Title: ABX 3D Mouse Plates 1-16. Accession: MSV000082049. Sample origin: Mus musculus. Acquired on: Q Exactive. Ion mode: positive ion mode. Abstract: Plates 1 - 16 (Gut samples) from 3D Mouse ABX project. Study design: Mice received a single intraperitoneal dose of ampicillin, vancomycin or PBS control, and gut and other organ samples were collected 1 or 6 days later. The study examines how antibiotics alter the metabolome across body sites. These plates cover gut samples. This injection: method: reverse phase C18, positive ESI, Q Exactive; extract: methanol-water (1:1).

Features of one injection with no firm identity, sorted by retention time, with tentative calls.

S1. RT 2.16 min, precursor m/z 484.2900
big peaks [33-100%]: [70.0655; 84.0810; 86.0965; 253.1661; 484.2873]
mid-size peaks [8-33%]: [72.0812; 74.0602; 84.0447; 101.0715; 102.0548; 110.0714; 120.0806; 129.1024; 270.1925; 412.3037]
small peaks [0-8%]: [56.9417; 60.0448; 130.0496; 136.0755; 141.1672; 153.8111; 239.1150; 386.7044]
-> Fragments with one fitting formula: 136.0755 C8H10NO+, 130.0496 C5H8NO3+, 129.1024 C6H13N2O+, 120.0806 C8H10N+, 110.0714 C5H8N3+, 102.0548 C4H8NO2+, 101.0715 C4H9N2O+, 86.0965 C5H12N+, 84.0810 C5H10N+, 84.0447 C4H6NO+, 74.0602 C3H8NO+, 72.0812 C4H10N+, 70.0655 C4H8N+, 60.0448 C2H6NO+. No confident formula. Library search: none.

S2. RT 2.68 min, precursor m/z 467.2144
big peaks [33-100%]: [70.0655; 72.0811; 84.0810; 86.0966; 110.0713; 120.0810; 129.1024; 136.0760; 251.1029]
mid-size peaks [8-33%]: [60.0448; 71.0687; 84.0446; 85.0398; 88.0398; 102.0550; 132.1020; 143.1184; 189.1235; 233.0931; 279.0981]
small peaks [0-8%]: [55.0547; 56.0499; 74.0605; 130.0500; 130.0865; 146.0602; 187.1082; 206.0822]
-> Ion formula probably C21H31N4O8+. This spectrum alone may not be enough to confirm it.
Peak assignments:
55.0547: C4H7+
56.0499: C3H6N+
60.0448: C2H6NO+
70.0655: C4H8N+
72.0811: C4H10N+
74.0605: C3H8NO+
84.0446: C4H6NO+
84.0810: C5H10N+
85.0398: C3H5N2O+
86.0966: C5H12N+
88.0398: C3H6NO2+
102.0550: C4H8NO2+
110.0713: C5H8N3+
120.0810: C8H10N+
129.1024: C6H13N2O+
130.0500: C5H8NO3+
130.0865: C6H12NO2+
132.1020: C6H14NO2+
136.0760: C8H10NO+
143.1184: C7H15N2O+
146.0602: C9H8NO+
187.1082: C8H15N2O3+
189.1235: C8H17N2O3+
206.0822: C11H12NO3+
233.0931: C12H13N2O3+
251.1029: C12H15N2O4+
279.0981: C13H15N2O5+
Structure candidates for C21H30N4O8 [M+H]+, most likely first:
CC(C)C(NC(=O)C(CC(=O)O)NC(=O)C(N)Cc1ccccc1)C(=O)NC(CO)C(=O)O (in silico), p=0.08
CC(C)C(NC(=O)C(Cc1ccccc1)NC(=O)C(N)CC(=O)O)C(=O)NC(CO)C(=O)O (in silico), p=0.03
not listed, p=0.89

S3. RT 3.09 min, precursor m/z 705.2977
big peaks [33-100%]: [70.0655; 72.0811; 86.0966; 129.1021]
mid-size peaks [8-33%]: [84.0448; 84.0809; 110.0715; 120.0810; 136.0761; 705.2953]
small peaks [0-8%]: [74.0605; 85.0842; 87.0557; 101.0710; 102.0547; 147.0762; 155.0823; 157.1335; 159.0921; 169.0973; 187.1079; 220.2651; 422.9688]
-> Fragments with one fitting formula: 159.0921 C10H11N2+, 155.0823 C7H11N2O2+, 136.0761 C8H10NO+, 129.1021 C6H13N2O+, 120.0810 C8H10N+, 110.0715 C5H8N3+, 102.0547 C4H8NO2+, 101.0710 C4H9N2O+, 86.0966 C5H12N+, 84.0809 C5H10N+, 84.0448 C4H6NO+, 74.0605 C3H8NO+, 72.0811 C4H10N+, 70.0655 C4H8N+. No confident formula. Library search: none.

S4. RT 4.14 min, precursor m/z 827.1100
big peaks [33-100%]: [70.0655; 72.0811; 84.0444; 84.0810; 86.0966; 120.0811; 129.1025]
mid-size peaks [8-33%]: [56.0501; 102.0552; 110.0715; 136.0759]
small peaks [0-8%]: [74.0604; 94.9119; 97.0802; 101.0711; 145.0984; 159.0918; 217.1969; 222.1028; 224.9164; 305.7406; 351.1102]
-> Fragments with one fitting formula: 159.0918 C10H11N2+, 136.0759 C8H10NO+, 129.1025 C6H13N2O+, 120.0811 C8H10N+, 110.0715 C5H8N3+, 102.0552 C4H8NO2+, 101.0711 C4H9N2O+, 86.0966 C5H12N+, 84.0810 C5H10N+, 84.0444 C4H6NO+, 72.0811 C4H10N+, 70.0655 C4H8N+, 56.0501 C3H6N+. No confident formula. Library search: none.

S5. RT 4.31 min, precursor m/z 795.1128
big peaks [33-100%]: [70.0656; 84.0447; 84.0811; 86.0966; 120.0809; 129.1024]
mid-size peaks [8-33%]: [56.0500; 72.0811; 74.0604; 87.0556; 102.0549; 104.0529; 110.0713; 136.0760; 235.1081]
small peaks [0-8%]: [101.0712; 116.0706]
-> Fragments with one fitting formula: 136.0760 C8H10NO+, 129.1024 C6H13N2O+, 120.0809 C8H10N+, 116.0706 C5H10NO2+, 110.0713 C5H8N3+, 102.0549 C4H8NO2+, 101.0712 C4H9N2O+, 87.0556 C3H7N2O+, 86.0966 C5H12N+, 84.0811 C5H10N+, 84.0447 C4H6NO+, 74.0604 C3H8NO+, 72.0811 C4H10N+, 70.0656 C4H8N+, 56.0500 C3H6N+. No confident formula. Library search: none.

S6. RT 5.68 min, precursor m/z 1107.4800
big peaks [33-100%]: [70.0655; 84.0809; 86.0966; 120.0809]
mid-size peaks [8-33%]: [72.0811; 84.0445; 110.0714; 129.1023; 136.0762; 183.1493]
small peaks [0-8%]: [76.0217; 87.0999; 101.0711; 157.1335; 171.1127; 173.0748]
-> Fragments with one fitting formula: 157.1335 C8H17N2O+, 136.0762 C8H10NO+, 129.1023 C6H13N2O+, 120.0809 C8H10N+, 110.0714 C5H8N3+, 101.0711 C4H9N2O+, 86.0966 C5H12N+, 84.0809 C5H10N+, 84.0445 C4H6NO+, 72.0811 C4H10N+, 70.0655 C4H8N+. No confident formula. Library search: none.

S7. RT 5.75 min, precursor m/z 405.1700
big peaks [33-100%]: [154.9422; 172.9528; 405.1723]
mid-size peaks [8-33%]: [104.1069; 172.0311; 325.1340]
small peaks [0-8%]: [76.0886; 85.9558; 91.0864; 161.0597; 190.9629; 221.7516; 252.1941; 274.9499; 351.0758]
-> Fragments with one fitting formula: 104.1069 C5H14NO+, 91.0864 C3H11N2O+. No confident formula. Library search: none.
